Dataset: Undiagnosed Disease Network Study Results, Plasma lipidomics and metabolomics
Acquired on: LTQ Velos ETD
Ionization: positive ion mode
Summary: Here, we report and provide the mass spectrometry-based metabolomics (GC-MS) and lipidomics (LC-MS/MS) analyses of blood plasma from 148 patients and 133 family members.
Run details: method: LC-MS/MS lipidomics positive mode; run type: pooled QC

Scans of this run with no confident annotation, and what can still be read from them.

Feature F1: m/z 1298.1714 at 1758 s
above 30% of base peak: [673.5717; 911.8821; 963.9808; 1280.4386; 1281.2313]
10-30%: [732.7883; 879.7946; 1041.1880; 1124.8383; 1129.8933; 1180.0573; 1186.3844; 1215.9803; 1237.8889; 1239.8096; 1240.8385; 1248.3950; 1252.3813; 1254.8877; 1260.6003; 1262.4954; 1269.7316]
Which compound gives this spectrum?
Best ion formula, uncertain: C90H153O4+. Another ion of the same compound would help confirm this.

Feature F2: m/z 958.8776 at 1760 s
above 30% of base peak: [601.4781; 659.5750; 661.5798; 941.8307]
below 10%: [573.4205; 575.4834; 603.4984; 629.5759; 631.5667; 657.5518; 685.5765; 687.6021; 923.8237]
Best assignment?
Ion formula C61H116NO6+; adduct and structure open. A better scan would help confirm this. Much of the strong signal is not assigned to this ion.

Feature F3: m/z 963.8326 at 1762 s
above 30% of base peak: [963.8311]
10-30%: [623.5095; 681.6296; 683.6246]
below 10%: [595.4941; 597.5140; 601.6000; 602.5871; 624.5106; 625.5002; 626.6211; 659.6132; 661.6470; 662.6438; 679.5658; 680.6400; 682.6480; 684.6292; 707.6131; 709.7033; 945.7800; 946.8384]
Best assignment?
Ion formula C61H112NaO6+; adduct and structure open. A better scan would help confirm this.

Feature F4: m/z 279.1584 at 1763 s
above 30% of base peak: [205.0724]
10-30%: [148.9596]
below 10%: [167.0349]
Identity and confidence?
Ion formula C16H23O4+; adduct and structure open. A better scan would help confirm this. Much of the strong signal is not assigned to this ion.

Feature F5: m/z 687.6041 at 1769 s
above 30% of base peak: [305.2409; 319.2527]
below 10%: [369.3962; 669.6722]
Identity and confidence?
Best ion formula, uncertain: C46H80NaO2+. A better scan would help confirm this. Much of the strong signal is not assigned to this ion.

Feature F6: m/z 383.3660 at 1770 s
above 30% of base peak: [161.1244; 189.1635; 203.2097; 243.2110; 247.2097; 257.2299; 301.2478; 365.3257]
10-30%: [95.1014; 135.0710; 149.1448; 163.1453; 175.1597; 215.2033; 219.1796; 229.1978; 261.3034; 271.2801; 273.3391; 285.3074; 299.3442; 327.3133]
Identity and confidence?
Ion formula C28H47+; adduct and structure open. A better scan would help confirm this. Much of the strong signal is not assigned to this ion.

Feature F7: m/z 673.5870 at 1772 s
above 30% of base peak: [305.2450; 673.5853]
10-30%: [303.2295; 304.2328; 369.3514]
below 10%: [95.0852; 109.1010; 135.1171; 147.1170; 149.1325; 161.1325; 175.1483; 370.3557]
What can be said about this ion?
A weak lead: CE 18:1, C45H78O2, [M+Na]+. (p = 0.52)

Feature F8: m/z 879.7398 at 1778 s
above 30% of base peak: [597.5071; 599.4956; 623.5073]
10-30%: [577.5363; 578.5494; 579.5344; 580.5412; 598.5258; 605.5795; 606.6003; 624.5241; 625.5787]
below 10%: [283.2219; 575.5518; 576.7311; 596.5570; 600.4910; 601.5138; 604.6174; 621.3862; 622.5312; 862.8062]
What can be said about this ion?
Ion formula C55H100NaO6+; adduct and structure open. A better scan would help confirm this.

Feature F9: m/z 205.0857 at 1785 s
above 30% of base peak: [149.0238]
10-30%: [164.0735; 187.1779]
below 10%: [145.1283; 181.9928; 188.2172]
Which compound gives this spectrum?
C12H13O3+; most likely C12H12O3 as [M+H]+. No structure assigned. (p = 0.70)

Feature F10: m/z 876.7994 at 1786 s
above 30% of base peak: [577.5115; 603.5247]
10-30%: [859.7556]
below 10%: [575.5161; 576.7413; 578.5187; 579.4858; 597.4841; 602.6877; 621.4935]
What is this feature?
Ion formula C55H106NO6+; adduct and structure open.

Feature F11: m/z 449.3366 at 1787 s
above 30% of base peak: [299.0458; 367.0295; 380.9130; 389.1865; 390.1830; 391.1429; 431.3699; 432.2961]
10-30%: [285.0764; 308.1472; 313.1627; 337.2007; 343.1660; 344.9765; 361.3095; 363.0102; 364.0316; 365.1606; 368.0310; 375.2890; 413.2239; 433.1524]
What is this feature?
Best ion formula, uncertain: C26H45N2O4+. A better scan would help confirm this. Much of the strong signal is not assigned to this ion.

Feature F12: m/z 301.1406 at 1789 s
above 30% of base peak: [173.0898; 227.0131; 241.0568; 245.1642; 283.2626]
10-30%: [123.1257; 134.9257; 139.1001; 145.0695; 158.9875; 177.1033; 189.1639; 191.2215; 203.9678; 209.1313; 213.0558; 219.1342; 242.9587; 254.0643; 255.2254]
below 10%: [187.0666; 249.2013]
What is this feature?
Best ion formula, uncertain: C16H22NaO4+. A better scan would help confirm this. Much of the strong signal is not assigned to this ion.

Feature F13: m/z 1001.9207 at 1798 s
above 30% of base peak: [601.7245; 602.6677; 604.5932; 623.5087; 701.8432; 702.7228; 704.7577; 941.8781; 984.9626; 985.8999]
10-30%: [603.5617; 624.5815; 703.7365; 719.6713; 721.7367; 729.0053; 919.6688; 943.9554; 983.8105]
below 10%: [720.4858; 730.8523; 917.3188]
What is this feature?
Best ion formula, uncertain: C63H121N2O6+. Another ion of the same compound would help confirm this.

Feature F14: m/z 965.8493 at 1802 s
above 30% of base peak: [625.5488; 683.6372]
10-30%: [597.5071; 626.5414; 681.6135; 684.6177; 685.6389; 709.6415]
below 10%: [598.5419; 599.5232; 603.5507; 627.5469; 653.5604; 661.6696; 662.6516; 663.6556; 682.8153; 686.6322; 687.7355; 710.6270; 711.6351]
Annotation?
Ion formula C61H114NaO6+; adduct and structure open. A better scan would help confirm this.

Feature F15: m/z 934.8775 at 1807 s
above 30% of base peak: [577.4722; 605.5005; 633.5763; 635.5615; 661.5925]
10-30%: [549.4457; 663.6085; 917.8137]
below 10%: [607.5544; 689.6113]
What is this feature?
Ion formula C59H116NO6+; adduct and structure open. A better scan would help confirm this. Much of the strong signal is not assigned to this ion.

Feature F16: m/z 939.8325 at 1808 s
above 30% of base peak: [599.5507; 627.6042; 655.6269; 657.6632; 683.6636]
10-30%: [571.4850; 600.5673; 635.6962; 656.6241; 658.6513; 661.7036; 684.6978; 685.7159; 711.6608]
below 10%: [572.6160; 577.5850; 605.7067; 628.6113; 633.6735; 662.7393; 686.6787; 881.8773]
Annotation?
Best ion formula, uncertain: C61H111O6+. A better scan would help confirm this.

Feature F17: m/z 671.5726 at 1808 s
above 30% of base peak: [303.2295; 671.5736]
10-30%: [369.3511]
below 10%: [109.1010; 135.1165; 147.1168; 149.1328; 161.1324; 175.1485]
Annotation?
A weak lead: CE 18:2, C45H76O2, [M+Na]+. (p = 0.58)

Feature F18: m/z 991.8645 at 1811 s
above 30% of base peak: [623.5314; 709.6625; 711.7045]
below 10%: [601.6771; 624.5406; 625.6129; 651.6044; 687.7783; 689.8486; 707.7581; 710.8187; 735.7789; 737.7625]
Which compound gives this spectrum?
Best ion formula, uncertain: C65H115O6+. A better scan would help confirm this.

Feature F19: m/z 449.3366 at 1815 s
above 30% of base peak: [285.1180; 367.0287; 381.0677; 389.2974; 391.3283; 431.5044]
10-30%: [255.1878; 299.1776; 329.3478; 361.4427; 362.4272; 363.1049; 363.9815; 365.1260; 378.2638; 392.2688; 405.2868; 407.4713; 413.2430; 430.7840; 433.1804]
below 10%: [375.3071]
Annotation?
Best ion formula, uncertain: C26H45N2O4+. A better scan would help confirm this. Much of the strong signal is not assigned to this ion.

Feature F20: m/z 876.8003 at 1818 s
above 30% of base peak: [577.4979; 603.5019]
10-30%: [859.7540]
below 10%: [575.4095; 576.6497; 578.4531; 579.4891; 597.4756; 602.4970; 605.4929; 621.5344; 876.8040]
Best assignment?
Ion formula C55H106NO6+; adduct and structure open. A better scan would help confirm this. Much of the strong signal is not assigned to this ion.

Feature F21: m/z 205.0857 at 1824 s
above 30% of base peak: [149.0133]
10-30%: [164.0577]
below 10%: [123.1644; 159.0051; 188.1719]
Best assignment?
Best ion formula, uncertain: C12H13O3+. A better scan would help confirm this. Much of the strong signal is not assigned to this ion.

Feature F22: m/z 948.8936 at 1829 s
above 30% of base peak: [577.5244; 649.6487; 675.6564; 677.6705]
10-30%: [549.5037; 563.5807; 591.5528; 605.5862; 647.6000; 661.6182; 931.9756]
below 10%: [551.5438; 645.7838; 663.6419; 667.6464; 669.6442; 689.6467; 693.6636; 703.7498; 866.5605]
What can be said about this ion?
Ion formula C60H118NO6+; adduct and structure open.
